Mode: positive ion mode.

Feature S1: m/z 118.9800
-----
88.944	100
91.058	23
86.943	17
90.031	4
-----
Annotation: Reads as inorganic or metal-containing ion. A better scan would help confirm this. Retention time: 10.4 min.

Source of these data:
Organism: Homo sapiens
Acquired on: LTQ Orbitrap Velos (Thermo Scientific)
Material: maternal plasma
Dataset: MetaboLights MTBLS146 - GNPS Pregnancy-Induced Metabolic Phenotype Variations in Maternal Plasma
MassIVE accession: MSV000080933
